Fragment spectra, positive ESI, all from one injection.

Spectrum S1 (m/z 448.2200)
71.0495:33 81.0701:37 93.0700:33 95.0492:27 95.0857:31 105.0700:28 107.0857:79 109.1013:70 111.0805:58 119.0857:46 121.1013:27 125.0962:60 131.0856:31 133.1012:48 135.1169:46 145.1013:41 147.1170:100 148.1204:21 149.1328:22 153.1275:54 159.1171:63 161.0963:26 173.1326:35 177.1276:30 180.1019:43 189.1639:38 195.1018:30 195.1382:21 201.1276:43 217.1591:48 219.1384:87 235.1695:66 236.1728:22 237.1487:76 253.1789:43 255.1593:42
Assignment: Small ions: 173.1326 C13H17+, 159.1171 C12H15+, 149.1328 C11H17+, 147.1170 C11H15+, 145.1013 C11H13+, 135.1169 C10H15+, 133.1012 C10H13+, 131.0856 C10H11+, 121.1013 C9H13+, 119.0857 C9H11+, 109.1013 C8H13+, 107.0857 C8H11+, 105.0700 C8H9+, 95.0857 C7H11+, 93.0700 C7H9+, 81.0701 C6H9+, 71.0495 C4H7O+. Formula candidates: C20H34NO10+ (score 0.20, explains 100%). It comes off at 3.0 min.

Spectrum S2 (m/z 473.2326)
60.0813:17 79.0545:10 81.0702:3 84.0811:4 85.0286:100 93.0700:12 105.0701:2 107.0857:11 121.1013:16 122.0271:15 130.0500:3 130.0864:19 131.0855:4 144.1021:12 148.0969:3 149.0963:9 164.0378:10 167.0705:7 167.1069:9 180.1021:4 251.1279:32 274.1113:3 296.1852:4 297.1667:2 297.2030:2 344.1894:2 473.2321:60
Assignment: Tentative composition C22H37N2O7S+. (p = 0.78). It comes off at 3.0 min.
Ranked candidates for C22H36N2O7S [M+H]+: CCC=CCC=CC(CC(=O)OC(CC(=O)[O-])C[N+](C)(C)C)SCC(NC(C)=O)C(=O)O (in silico) (13%) | other (87%)
Peaks: m/z 60.0813 C3H10N+ | m/z 79.0545 C6H7+ | m/z 85.0286 C4H5O2+ | m/z 93.0700 C7H9+ | m/z 107.0857 C8H11+ | m/z 121.1013 C9H13+ | m/z 122.0271 C3H8NO2S+ | m/z 130.0864 C6H12NO2+ | m/z 144.1021 C7H14NO2+ | m/z 149.0963 C10H13O+ | m/z 164.0378 C5H10NO3S+ | m/z 167.0705 C9H11O3+ | m/z 167.1069 C10H15O2+ | m/z 251.1279 C14H19O4+ | m/z 296.1852 C16H26NO4+ loss of C6H11NO3S | m/z 473.2321 C22H37N2O7S+ (precursor)

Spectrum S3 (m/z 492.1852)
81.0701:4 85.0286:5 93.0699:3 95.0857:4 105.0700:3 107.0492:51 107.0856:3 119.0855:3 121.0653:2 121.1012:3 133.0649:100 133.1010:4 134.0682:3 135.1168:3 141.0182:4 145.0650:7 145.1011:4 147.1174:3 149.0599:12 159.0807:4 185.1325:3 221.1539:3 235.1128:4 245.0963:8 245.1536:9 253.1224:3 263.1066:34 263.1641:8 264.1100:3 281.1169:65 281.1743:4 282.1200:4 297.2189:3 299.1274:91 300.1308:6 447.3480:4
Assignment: Tentatively Enterolactone 3''-glucuronide, O=C1OCC(Cc2cccc(OC3OC(C(=O)O)C(O)C(O)C3O)c2)C1Cc1cccc(O)c1 or a related isomer (C24H26O10, [M+NH4]+). Class: Lignan glycosides. (p = 0.52). It comes off at 3.0 min.
Ranked candidates for C24H26O10 [M+NH4]+: Enterolactone 3''-glucuronide, O=C1OCC(Cc2cccc(OC3OC(C(=O)O)C(O)C(O)C3O)c2)C1Cc1cccc(O)c1 (26%) | Enterolactone 3'-glucuronide, O=C1OCC(Cc2cccc(O)c2)C1Cc1cccc(OC2OC(C(=O)O)C(O)C(O)C2O)c1 (24%) | other (50%)
Peaks: m/z 85.0286 C4H5O2+ | m/z 107.0492 C7H7O+ | m/z 133.0649 C9H9O+ | m/z 145.0650 C10H9O+ | m/z 149.0599 C9H9O2+ | m/z 235.1128 C17H15O+ | m/z 245.0963 C18H13O+ | m/z 245.1536 C16H21O2+ | m/z 263.1066 C18H15O2+ | m/z 263.1641 C16H23O3+ | m/z 281.1169 C18H17O3+ | m/z 299.1274 C18H19O4+ loss of C6H11NO6

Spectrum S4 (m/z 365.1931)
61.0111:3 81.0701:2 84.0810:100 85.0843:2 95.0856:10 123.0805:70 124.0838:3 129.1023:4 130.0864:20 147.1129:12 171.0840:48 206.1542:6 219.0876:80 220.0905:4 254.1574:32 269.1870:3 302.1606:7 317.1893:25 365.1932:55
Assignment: Neutral losses: CH4S to 317.1893. Formula candidates: C16H33N2O3S2+ (score 0.74, explains 90%); C16H25N6O4+ (score 0.10, explains 79%). The first would be C16H32N2O3S2 as [M+H]+. If C16H33N2O3S2+: fragments: 317.1893 C15H29N2O3S+, 302.1606 C15H28NOS2+, 254.1574 C14H24NOS+, 219.0876 C10H19OS2+, 206.1542 C13H20NO+, 171.0840 C9H15OS+, 147.1129 C6H15N2O2+, 130.0864 C6H12NO2+, 129.1023 C6H13N2O+, 123.0805 C8H11O+, 95.0856 C7H11+, 84.0810 C5H10N+. It comes off at 3.0 min.

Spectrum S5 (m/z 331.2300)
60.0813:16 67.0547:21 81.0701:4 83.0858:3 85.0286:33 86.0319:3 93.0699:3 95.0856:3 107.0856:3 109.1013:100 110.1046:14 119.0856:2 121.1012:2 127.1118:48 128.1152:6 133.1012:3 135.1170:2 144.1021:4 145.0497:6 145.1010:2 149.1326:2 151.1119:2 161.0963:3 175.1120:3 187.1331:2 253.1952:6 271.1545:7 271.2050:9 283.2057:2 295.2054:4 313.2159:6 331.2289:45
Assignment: Small ions: 109.1013 C8H13+, 85.0286 C4H5O2+, 67.0547 C5H7+, 60.0813 C3H10N+. Commonly read as 85.0286 (the acylcarnitine marker), though other structures fit. It comes off at 3.0 min.

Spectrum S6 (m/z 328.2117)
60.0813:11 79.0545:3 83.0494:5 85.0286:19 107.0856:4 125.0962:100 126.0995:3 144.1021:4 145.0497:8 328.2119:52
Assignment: Tentative composition C17H30NO5+. (p = 0.66). It comes off at 2.9 min.
Peaks: m/z 60.0813 C3H10N+ | m/z 83.0494 C5H7O+ | m/z 85.0286 C4H5O2+ | m/z 125.0962 C8H13O+ | m/z 145.0497 C6H9O4+ loss of C11H21NO | m/z 328.2119 C17H30NO5+ (precursor)

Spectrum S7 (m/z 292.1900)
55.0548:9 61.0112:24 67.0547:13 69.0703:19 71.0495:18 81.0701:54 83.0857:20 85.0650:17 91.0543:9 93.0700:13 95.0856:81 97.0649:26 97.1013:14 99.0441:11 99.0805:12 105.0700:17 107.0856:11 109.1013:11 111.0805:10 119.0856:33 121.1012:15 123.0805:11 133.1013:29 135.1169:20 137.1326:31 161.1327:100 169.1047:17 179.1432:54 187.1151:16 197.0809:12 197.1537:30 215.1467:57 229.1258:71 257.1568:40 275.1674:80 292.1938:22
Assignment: Small ions: 161.1327 C12H17+, 137.1326 C10H17+, 135.1169 C10H15+, 133.1013 C10H13+, 121.1012 C9H13+, 119.0856 C9H11+, 109.1013 C8H13+, 107.0856 C8H11+, 105.0700 C8H9+, 97.1013 C7H13+, 97.0649 C6H9O+, 95.0856 C7H11+, 93.0700 C7H9+, 91.0543 C7H7+, 85.0650 C5H9O+, 83.0857 C6H11+, 81.0701 C6H9+, 71.0495 C4H7O+, 69.0703 C5H9+, 67.0547 C5H7+, 55.0548 C4H7+. It comes off at 2.9 min.

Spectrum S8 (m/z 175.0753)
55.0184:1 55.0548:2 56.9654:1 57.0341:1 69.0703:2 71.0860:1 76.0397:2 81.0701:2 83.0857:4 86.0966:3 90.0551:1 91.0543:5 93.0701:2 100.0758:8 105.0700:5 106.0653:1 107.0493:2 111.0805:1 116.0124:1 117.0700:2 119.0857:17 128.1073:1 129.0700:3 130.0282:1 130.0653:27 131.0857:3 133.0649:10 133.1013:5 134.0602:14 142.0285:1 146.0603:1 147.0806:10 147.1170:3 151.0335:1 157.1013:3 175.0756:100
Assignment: Tentative composition C11H11O2+. It comes off at 2.9 min.

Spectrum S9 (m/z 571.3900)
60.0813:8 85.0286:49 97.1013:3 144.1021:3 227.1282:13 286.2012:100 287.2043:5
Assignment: Possibly a dimer of the ion at 286.2012. Small ions: 85.0286 C4H5O2+, 60.0813 C3H10N+. Commonly read as 85.0286 (the acylcarnitine marker), though other structures fit. It comes off at 2.9 min.

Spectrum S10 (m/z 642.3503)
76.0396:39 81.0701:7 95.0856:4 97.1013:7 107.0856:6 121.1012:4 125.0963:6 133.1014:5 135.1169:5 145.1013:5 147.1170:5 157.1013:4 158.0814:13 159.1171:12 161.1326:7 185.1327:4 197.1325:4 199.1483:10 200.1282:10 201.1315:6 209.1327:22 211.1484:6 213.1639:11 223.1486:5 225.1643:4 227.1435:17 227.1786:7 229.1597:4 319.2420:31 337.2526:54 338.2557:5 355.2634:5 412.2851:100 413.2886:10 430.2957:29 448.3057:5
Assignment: Tentatively CC(CCC(=O)NCC(=O)O)C1CCC2C3C(O)CC4CC(OC5OC(C(=O)O)C(O)C(O)C5O)CCC4(C)C3CC(O)C12C or a related isomer (C32H51NO12, [M+H]+). Class: Steroids and steroid derivatives. (p = 0.52). It comes off at 3.0 min.
Ranked candidates for C32H51NO12 [M+H]+: CC(CCC(=O)NCC(=O)O)C1CCC2C3C(O)CC4CC(OC5OC(C(=O)O)C(O)C(O)C5O)CCC4(C)C3CC(O)C12C (13%) | CC(CCC(=O)NCC(=O)O)C1CCC2C3CCC4CC(OC5OC(C(=O)O)C(O)C(O)C5O)CC(O)C4(C)C3CC(O)C12C (4%) | CC(CCC(=O)NCC(=O)O)C1CCC2C3C(O)CC4CC(O)CCC4(C)C3CC(OC3OC(C(=O)O)C(O)C(O)C3O)C12C (in silico) (3%) | other (80%)
Peaks: m/z 76.0396 C2H6NO2+ | m/z 81.0701 C6H9+ | m/z 95.0856 C7H11+ | m/z 97.1013 C7H13+ | m/z 107.0856 C8H11+ | m/z 121.1012 C9H13+ | m/z 125.0963 C8H13O+ | m/z 133.1014 C10H13+ | m/z 135.1169 C10H15+ | m/z 145.1013 C11H13+ | m/z 147.1170 C11H15+ | m/z 158.0814 C7H12NO3+ | m/z 159.1171 C12H15+ | m/z 161.1326 C12H17+ | m/z 185.1327 C14H17+ | m/z 197.1325 C15H17+ | m/z 199.1483 C15H19+ | m/z 200.1282 C10H18NO3+ | m/z 209.1327 C16H17+ | m/z 211.1484 C16H19+ | m/z 213.1639 C16H21+ | m/z 223.1486 C17H19+ | m/z 225.1643 C17H21+ | m/z 227.1435 C16H19O+ | m/z 227.1786 C17H23+ | m/z 319.2420 C24H31+ | m/z 337.2526 C24H33O+ | m/z 355.2634 C24H35O2+ | m/z 412.2851 C26H38NO3+ | m/z 430.2957 C26H40NO4+ | m/z 448.3057 C26H42NO5+ loss of C6H10O7

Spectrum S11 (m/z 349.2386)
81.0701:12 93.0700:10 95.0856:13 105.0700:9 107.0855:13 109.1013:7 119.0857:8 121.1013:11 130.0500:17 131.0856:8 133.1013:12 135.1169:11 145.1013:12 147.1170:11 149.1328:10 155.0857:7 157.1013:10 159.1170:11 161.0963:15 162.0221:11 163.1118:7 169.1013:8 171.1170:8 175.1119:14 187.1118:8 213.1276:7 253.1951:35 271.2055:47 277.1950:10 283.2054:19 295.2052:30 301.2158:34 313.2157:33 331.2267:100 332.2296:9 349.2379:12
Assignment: Tentatively Alfadolone, CC12CC(=O)C3C(CCC4CC(O)CCC43C)C1CCC2C(=O)CO (C21H32O4, [M+H]+). Class: Steroids and steroid derivatives. (p = 0.53). It comes off at 3.0 min.
Ranked candidates for C21H32O4 [M+H]+: Alfadolone, CC12CC(=O)C3C(CCC4CC(O)CCC43C)C1CCC2C(=O)CO (53%) | CC(=O)C1(O)CCC2C3CCC4CC(O)CCC4(C)C3C(=O)CC21C (19%) | CC12CCC3C(CCC4=CC(=O)CC(O)C43C)C1CCC2C(O)CO (5%) | CC(=O)C1CCC2C3CCC4CC(O)C(O)CC4(C)C3C(=O)CC12C (3%) | other (20%)
Peaks: m/z 81.0701 C6H9+ | m/z 93.0700 C7H9+ | m/z 95.0856 C7H11+ | m/z 105.0700 C8H9+ | m/z 107.0855 C8H11+ | m/z 109.1013 C8H13+ | m/z 119.0857 C9H11+ | m/z 121.1013 C9H13+ | m/z 131.0856 C10H11+ | m/z 133.1013 C10H13+ | m/z 135.1169 C10H15+ | m/z 145.1013 C11H13+ | m/z 147.1170 C11H15+ | m/z 149.1328 C11H17+ | m/z 155.0857 C12H11+ loss of C9H22O4 | m/z 157.1013 C12H13+ loss of C9H20O4 | m/z 159.1170 C12H15+ loss of C9H18O4 | m/z 161.0963 C11H13O+ loss of C10H20O3 | m/z 163.1118 C11H15O+ loss of C10H18O3 | m/z 169.1013 C13H13+ loss of C8H20O4 | m/z 171.1170 C13H15+ loss of C8H18O4 | m/z 175.1119 C12H15O+ loss of C9H18O3 | m/z 187.1118 C13H15O+ loss of C8H18O3 | m/z 253.1951 C19H25+ loss of C2H8O4 | m/z 271.2055 C19H27O+ loss of C2H6O3 | m/z 277.1950 C21H25+ loss of H8O4 | m/z 283.2054 C20H27O+ loss of CH6O3 | m/z 295.2052 C21H27O+ loss of 3 H2O | m/z 301.2158 C20H29O2+ loss of CH4O2 | m/z 313.2157 C21H29O2+ loss of 2 H2O | m/z 331.2267 C21H31O3+ loss of H2O | m/z 349.2379 C21H33O4+ (precursor)

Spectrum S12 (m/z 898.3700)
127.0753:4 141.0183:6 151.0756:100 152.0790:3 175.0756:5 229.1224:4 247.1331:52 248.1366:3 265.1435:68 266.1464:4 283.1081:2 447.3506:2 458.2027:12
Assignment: Likely formula C21H28O10 ([2M+NH4]+, ion C42H60NO20+). This ion alone may not settle the call. (p = 0.85). It comes off at 2.9 min.
Peaks: m/z 127.0753 C7H11O2+ | m/z 141.0183 C6H5O4+ | m/z 151.0756 C9H11O2+ | m/z 175.0756 C11H11O2+ | m/z 247.1331 C15H19O3+ | m/z 265.1435 C15H21O4+ | m/z 458.2027 C21H32NO10+

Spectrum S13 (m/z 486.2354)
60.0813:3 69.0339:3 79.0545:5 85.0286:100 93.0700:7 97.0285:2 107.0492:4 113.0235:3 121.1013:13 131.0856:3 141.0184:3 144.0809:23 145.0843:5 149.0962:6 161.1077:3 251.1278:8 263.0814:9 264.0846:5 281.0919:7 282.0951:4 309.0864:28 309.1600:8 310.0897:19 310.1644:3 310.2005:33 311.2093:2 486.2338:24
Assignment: Tentative composition C23H36NO10+. A better scan would help confirm this. (p = 0.75). It comes off at 3.0 min.
Peaks: m/z 79.0545 C6H7+ | m/z 85.0286 C4H5O2+ | m/z 93.0700 C7H9+ | m/z 121.1013 C9H13+ | m/z 144.0809 C10H10N+ | m/z 149.0962 C10H13O+ | m/z 251.1278 C14H19O4+ | m/z 309.0864 C14H15NO7+• | m/z 310.2005 C17H28NO4+ loss of C6H8O6 | m/z 486.2338 C23H36NO10+ (precursor)

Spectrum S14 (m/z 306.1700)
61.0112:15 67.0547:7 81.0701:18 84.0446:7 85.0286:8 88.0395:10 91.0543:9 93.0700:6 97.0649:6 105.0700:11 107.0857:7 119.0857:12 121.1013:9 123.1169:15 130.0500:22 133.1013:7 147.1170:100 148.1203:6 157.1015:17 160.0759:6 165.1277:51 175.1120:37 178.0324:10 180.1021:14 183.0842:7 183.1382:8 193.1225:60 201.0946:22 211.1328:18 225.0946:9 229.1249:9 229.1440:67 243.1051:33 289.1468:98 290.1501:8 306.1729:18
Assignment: Tentative composition C17H24NO4+. This ion alone may not settle the call. (p = 0.70). It comes off at 2.9 min.
Peaks: m/z 67.0547 C5H7+ | m/z 81.0701 C6H9+ | m/z 84.0446 C4H6NO+ | m/z 85.0286 C4H5O2+ | m/z 88.0395 C3H6NO2+ | m/z 91.0543 C7H7+ | m/z 93.0700 C7H9+ | m/z 97.0649 C6H9O+ | m/z 105.0700 C8H9+ | m/z 107.0857 C8H11+ loss of C9H13NO4 | m/z 119.0857 C9H11+ loss of C8H13NO4 | m/z 121.1013 C9H13+ loss of C8H11NO4 | m/z 123.1169 C9H15+ loss of C8H9NO4 | m/z 130.0500 C5H8NO3+ loss of C12H16O | m/z 133.1013 C10H13+ loss of C7H11NO4 | m/z 147.1170 C11H15+ loss of C6H9NO4 | m/z 157.1015 C12H13+ loss of C5H11NO4 | m/z 160.0759 C10H10NO+ loss of C7H14O3 | m/z 165.1277 C11H17O+ loss of C6H7NO3 | m/z 175.1120 C12H15O+ loss of C5H9NO3 | m/z 180.1021 C10H14NO2+ loss of C7H10O2 | m/z 183.1382 C11H19O2+ loss of C6H5NO2 | m/z 193.1225 C12H17O2+ loss of C5H7NO2 | m/z 211.1328 C12H19O3+ loss of C5H5NO | m/z 229.1440 C12H21O4+ loss of C5H3N | m/z 306.1729 C17H24NO4+ (precursor)

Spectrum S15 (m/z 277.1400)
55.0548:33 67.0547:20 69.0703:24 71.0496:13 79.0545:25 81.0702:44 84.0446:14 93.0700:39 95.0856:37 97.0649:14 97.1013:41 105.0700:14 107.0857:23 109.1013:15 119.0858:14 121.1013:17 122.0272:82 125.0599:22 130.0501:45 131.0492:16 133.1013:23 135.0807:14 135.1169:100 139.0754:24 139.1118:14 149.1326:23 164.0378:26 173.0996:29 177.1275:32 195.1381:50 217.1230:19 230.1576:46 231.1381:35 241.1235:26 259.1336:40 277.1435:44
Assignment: Small ions: 149.1326 C11H17+, 135.1169 C10H15+, 135.0807 C9H11O+, 133.1013 C10H13+, 130.0501 C5H8NO3+, 125.0599 C7H9O2+, 121.1013 C9H13+, 119.0858 C9H11+, 109.1013 C8H13+, 107.0857 C8H11+, 105.0700 C8H9+, 97.1013 C7H13+, 97.0649 C6H9O+, 95.0856 C7H11+, 93.0700 C7H9+, 84.0446 C4H6NO+, 81.0702 C6H9+, 79.0545 C6H7+, 71.0496 C4H7O+, 69.0703 C5H9+, 67.0547 C5H7+, 55.0548 C4H7+. It comes off at 2.9 min.

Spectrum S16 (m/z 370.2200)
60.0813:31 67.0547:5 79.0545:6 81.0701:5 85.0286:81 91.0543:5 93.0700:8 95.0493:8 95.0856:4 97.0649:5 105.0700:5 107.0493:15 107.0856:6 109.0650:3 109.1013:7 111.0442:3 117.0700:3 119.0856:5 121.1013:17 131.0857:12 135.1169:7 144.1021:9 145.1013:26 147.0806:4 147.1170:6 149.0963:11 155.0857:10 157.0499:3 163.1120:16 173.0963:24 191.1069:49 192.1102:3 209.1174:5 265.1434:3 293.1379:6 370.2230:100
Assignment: A weak lead: CAR 12:3;O2, C19H31NO6, [M+H]+. (p = 0.51). It comes off at 2.9 min.
Peaks: m/z 60.0813 C3H10N+ | m/z 67.0547 C5H7+ | m/z 79.0545 C6H7+ | m/z 81.0701 C6H9+ | m/z 85.0286 C4H5O2+ | m/z 91.0543 C7H7+ | m/z 93.0700 C7H9+ | m/z 95.0493 C6H7O+ | m/z 95.0856 C7H11+ | m/z 97.0649 C6H9O+ | m/z 105.0700 C8H9+ | m/z 107.0493 C7H7O+ | m/z 107.0856 C8H11+ | m/z 109.1013 C8H13+ | m/z 117.0700 C9H9+ | m/z 119.0856 C9H11+ | m/z 121.1013 C9H13+ | m/z 131.0857 C10H11+ | m/z 135.1169 C10H15+ | m/z 144.1021 C7H14NO2+ | m/z 145.1013 C11H13+ | m/z 147.0806 C10H11O+ | m/z 147.1170 C11H15+ | m/z 149.0963 C10H13O+ | m/z 155.0857 C12H11+ | m/z 163.1120 C11H15O+ | m/z 173.0963 C12H13O+ loss of C7H19NO5 | m/z 191.1069 C12H15O2+ loss of C7H17NO4 | m/z 209.1174 C12H17O3+ loss of C7H15NO3 | m/z 265.1434 C15H21O4+ loss of C4H11NO2 | m/z 293.1379 C16H21O5+ loss of C3H11NO | m/z 370.2230 C19H32NO6+ (precursor)

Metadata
Source: Homo sapiens
Mass spectrometer: Q Exactive
Clinical group: healthy
Extract: methanol
Material: urine
Method: C18 positive ESI, Q Exactive
Data set: Amerindians UrbanizationGradient
